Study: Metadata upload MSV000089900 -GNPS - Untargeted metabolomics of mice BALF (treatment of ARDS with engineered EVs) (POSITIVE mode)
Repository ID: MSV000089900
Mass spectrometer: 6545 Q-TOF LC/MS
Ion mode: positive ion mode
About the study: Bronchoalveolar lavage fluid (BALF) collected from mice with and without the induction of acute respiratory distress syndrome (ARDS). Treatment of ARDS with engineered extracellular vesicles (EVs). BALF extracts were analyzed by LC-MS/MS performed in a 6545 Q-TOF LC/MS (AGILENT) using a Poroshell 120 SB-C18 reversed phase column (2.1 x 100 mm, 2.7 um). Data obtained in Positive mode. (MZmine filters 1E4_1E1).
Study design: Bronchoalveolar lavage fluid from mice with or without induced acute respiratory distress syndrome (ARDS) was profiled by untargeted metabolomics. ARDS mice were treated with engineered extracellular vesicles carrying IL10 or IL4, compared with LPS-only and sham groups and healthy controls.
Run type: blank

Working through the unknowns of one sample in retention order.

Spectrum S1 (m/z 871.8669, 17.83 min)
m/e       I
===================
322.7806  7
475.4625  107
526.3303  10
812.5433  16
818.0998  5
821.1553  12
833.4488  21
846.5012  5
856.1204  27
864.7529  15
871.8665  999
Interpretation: Best ion formula, uncertain: C54H112N4NaO2+. Another ion of the same compound would help confirm this. (p = 0.61)

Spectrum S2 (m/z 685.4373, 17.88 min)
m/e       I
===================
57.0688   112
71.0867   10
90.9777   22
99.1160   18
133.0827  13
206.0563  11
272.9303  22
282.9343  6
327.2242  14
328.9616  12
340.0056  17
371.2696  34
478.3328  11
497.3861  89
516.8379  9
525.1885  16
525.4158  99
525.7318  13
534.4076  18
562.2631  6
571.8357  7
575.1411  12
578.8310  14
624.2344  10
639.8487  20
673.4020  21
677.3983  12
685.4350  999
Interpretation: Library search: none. Formula: undetermined.

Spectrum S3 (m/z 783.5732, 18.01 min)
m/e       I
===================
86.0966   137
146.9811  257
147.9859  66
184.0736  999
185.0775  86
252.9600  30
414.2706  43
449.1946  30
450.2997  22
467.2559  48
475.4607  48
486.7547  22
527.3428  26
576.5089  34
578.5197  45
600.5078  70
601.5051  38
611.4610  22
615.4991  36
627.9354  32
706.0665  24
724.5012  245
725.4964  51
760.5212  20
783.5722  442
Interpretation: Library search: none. Formula: undetermined. Mass differences fit C3H9N to 724.5012.

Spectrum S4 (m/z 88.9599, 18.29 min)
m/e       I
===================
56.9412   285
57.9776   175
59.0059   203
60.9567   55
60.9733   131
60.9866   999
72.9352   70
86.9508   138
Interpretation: Likely inorganic or metal-containing ion. (p = 0.80)

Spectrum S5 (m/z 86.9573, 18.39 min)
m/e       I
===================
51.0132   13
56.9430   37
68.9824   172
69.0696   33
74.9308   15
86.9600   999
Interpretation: Likely inorganic or metal-containing ion. This scan alone may not settle the call. (p = 0.78)

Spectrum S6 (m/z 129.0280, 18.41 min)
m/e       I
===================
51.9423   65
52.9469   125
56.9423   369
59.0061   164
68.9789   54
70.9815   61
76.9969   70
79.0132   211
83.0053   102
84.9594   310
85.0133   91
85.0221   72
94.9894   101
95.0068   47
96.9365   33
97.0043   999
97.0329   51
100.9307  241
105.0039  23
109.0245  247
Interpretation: Likely inorganic or metal-containing ion. This scan alone may not settle the call. (p = 0.77)

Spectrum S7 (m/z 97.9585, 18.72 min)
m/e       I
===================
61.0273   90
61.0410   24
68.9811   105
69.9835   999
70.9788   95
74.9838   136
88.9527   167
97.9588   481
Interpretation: Likely inorganic or metal-containing ion. (p = 0.80)

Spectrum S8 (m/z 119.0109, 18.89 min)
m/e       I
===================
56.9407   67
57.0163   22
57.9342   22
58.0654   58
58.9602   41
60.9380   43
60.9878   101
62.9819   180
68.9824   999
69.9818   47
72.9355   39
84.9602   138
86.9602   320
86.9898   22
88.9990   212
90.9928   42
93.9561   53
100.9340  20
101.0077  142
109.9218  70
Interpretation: Likely inorganic or metal-containing ion. (p = 0.80)

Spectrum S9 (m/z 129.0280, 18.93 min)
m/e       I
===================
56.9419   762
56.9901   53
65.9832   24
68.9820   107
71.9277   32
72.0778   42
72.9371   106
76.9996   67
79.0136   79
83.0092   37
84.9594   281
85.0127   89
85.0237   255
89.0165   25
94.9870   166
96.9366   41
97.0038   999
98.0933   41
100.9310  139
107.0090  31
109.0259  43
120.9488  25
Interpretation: Likely inorganic or metal-containing ion. This scan alone may not settle the call. (p = 0.78)

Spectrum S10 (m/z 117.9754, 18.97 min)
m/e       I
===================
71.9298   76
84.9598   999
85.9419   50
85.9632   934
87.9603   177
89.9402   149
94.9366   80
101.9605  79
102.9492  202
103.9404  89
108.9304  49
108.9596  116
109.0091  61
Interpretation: Likely inorganic or metal-containing ion. (p = 0.80)

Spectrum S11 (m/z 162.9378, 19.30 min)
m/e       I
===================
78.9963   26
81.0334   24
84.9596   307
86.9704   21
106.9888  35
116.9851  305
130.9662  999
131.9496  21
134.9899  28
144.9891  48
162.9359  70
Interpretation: Likely inorganic or metal-containing ion. (p = 0.80)

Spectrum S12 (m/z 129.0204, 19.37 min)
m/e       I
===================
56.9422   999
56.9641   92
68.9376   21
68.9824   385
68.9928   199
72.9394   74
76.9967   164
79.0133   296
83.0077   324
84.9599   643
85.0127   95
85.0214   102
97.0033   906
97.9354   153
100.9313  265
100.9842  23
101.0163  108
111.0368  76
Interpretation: Likely inorganic or metal-containing ion. This scan alone may not settle the call. (p = 0.69)

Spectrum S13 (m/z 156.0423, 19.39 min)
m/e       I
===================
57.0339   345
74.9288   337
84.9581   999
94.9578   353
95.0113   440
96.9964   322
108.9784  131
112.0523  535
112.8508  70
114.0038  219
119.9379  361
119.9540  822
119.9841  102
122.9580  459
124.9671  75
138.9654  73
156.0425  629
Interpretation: Best ion formula, uncertain: C5H11KNO2+. Another ion of the same compound would help confirm this. Much of the strong signal is not assigned to this ion.

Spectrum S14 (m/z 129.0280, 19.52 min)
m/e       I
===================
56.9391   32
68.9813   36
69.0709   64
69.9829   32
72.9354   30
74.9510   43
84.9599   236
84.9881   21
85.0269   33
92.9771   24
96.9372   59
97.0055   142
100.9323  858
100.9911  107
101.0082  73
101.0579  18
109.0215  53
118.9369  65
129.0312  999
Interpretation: Likely inorganic or metal-containing ion. (p = 0.80)

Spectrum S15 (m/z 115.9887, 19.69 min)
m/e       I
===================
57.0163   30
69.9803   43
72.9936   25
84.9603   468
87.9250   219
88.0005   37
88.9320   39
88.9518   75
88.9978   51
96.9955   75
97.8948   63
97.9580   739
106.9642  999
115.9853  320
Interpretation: Likely inorganic or metal-containing ion. (p = 0.80)

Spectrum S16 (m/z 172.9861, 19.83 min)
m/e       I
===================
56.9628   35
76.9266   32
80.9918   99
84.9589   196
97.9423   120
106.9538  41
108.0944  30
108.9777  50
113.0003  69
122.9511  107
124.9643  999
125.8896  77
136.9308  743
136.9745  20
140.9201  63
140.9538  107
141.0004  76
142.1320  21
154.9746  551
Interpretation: Likely inorganic or metal-containing ion. This scan alone may not settle the call. (p = 0.78)

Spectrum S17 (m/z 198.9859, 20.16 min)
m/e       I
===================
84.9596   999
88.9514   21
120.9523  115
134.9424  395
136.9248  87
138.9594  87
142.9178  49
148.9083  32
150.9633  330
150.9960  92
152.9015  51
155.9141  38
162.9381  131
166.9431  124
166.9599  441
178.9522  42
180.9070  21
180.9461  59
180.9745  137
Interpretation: Likely inorganic or metal-containing ion. (p = 0.80)

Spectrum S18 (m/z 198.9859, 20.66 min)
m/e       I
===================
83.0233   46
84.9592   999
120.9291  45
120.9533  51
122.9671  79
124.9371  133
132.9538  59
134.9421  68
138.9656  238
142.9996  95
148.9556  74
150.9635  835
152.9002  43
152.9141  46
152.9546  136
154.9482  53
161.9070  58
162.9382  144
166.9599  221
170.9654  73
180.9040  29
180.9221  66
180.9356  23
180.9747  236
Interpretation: Likely inorganic or metal-containing ion. (p = 0.80)

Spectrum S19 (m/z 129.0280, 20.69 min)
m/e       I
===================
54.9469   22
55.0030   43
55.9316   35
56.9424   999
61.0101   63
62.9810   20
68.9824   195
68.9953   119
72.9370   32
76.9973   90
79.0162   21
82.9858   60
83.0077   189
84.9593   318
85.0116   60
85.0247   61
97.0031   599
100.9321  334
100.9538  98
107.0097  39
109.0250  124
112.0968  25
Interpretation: Likely inorganic or metal-containing ion. This scan alone may not settle the call. (p = 0.75)
